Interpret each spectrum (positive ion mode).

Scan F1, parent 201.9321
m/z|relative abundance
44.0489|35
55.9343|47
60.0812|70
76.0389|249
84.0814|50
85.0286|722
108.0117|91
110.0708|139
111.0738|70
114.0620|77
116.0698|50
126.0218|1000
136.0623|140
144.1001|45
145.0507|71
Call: No confident formula. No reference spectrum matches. Retention time: 0.6 min.

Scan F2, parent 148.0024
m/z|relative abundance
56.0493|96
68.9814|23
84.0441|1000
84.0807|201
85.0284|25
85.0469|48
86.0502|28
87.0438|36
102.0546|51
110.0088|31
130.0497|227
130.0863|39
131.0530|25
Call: Ion formula probably C2H7NNaO3S+. This spectrum alone may not be enough to confirm it. Some main peaks are unassigned, so the spectrum may be mixed. Retention time: 0.5 min.

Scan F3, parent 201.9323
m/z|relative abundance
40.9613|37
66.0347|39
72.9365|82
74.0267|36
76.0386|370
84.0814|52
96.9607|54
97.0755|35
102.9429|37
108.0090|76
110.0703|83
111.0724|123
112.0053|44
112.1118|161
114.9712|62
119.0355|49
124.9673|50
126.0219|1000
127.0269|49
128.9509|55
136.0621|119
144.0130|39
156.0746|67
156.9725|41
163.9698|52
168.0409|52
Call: No confident formula. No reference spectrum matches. Retention time: 0.5 min.

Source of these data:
Organism or sample type: Mus musculus
Instrument: impact II
Method: reversed-phase C18, positive mode, Impact II QTOF
Project: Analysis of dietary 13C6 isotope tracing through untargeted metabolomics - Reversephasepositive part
Keywords: Kidney
Repository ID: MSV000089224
